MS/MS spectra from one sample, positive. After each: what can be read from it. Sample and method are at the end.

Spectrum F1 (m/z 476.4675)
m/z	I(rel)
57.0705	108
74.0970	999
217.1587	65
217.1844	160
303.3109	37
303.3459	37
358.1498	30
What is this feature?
Small ions: 74.0970 C4H12N+, 57.0705 C4H9+. No confident formula. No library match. Elutes at 721 s.

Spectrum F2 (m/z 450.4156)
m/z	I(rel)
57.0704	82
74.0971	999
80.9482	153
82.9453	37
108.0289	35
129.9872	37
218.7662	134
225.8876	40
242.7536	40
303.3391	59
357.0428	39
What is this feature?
Small ions: 74.0971 C4H12N+, 57.0704 C4H9+. No confident formula. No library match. Elutes at 688 s.

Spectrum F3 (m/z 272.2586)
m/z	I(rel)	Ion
57.0705	123	C4H9+
69.0705	196	C5H9+
81.0705	208	C6H9+
83.0860	196	C6H11+
95.0860	382	C7H11+
97.1017	210	C7H13+
107.0860	134	C8H11+
109.1016	154	C8H13+
121.1014	275	C9H13+
135.1172	142	C10H15+
177.1641	304	C13H21+
194.1904	354	C13H24N+
195.1747	164	C13H23O+
240.1959	999
What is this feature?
Best ion formula, uncertain: C16H34NO2+. Elutes at 551 s.

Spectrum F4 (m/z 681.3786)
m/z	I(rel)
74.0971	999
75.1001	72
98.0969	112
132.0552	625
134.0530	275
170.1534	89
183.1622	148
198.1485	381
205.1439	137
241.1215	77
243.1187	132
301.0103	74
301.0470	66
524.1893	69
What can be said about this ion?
Small ions: 98.0969 C6H12N+, 74.0971 C4H12N+. No confident formula. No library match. Elutes at 673 s.

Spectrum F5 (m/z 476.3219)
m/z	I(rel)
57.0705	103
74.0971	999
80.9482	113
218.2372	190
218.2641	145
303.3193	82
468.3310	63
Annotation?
Small ions: 74.0971 C4H12N+, 57.0705 C4H9+. Candidate ion formulas, none certain: C24H46NO8+, score 0.26. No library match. Elutes at 630 s.

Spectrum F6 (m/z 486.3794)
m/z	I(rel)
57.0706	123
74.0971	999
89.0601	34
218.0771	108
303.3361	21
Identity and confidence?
Candidate ion formulas, none certain: C27H52NO6+, score 0.63. Assuming C27H52NO6+: fragment formulas: 74.0971 C4H12N+, 57.0706 C4H9+. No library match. Elutes at 592 s.

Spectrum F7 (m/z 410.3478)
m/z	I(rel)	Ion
57.0706	357	C4H9+
71.0862	235	C5H11+
74.0970	168
80.9482	68
83.0862	45	C6H11+
85.1018	149	C6H13+
89.0603	999
133.0861	391
177.1115	65
218.8325	139
239.1480	80
256.9298	176
274.9402	105
300.9818	42
Annotation?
Tentatively 2-[2-[2-[2-(2-undecoxyethoxy)ethoxy]ethoxy]ethoxy]ethanol, CCCCCCCCCCCOCCOCCOCCOCCOCCO or a related isomer (C21H44O6, [M+NH4]+). Class: Organooxygen compounds. Elutes at 613 s.
Candidates for C21H44O6 [M+NH4]+, with the chance of each: 2-[2-[2-[2-(2-undecoxyethoxy)ethoxy]ethoxy]ethoxy]ethanol, CCCCCCCCCCCOCCOCCOCCOCCOCCO: 54% | CC(C)CCCCCCCCOCCOCCOCCOCCOCCO: 6% | CCCCCCCC(C)CCOCCOCCOCCOCCOCCO: 5% | CCC(C)CCCCCCCOCCOCCOCCOCCOCCO: 5% | none of these: 30%

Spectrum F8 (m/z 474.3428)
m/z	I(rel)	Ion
57.0706	388	C4H9+
74.0971	999
80.9488	58
89.0602	429
93.0701	47	C7H9+
107.0858	53	C8H11+
121.0647	218	C8H9O+
133.0862	236
147.0810	78	C10H11O+
165.0908	149	C10H13O2+
219.1745	117	C15H23O+
263.2003	111
303.3413	113
324.3553	50
Best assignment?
Best ion formula, uncertain: C25H48NO7+. The call may need more than this one scan. Elutes at 592 s.

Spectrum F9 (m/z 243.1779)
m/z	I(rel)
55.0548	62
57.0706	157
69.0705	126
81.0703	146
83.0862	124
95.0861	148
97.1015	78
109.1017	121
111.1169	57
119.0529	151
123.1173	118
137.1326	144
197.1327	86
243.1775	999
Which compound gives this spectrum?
Small ions: 137.1326 C10H17+, 123.1173 C9H15+, 111.1169 C8H15+, 109.1017 C8H13+, 97.1015 C7H13+, 95.0861 C7H11+, 83.0862 C6H11+, 81.0703 C6H9+, 69.0705 C5H9+, 55.0548 C4H7+. No confident formula. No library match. Elutes at 546 s.

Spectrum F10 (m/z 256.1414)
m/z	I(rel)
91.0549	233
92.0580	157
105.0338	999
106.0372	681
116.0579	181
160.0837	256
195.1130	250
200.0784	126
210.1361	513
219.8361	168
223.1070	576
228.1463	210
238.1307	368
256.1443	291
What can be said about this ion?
Ion formula C17H19O2+; adduct and structure open. What was isolated is the M+1 isotope of that ion. Elutes at 572 s.

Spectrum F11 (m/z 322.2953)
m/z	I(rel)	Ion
57.0706	324	C4H9+
71.0861	272	C5H11+
80.9485	168
85.1018	234	C6H13+
89.0602	999
107.0708	65	C4H11O3+
110.0194	30
133.0858	195
151.0965	372	C6H15O4+
299.0608	56
303.3157	46
303.3506	48
Best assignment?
[M+NH4]+ of C17H36O4; probably 2-[2-(2-undecoxyethoxy)ethoxy]ethanol, CCCCCCCCCCCOCCOCCOCCO or a near isomer. Class: Organooxygen compounds. Elutes at 615 s.
Candidates for C17H36O4 [M+NH4]+, with the chance of each: 2-[2-(2-undecoxyethoxy)ethoxy]ethanol, CCCCCCCCCCCOCCOCCOCCO: 71% | none of these: 29%

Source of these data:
Source given for the study: environmental samples
Acquired on: Q Exactive
Preparation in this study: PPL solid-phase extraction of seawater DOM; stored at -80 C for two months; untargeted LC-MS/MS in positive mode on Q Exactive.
Method: LC-MS/MS positive mode, Q Exactive
Material: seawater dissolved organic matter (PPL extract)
Setting: shipboard incubation experiment
Title: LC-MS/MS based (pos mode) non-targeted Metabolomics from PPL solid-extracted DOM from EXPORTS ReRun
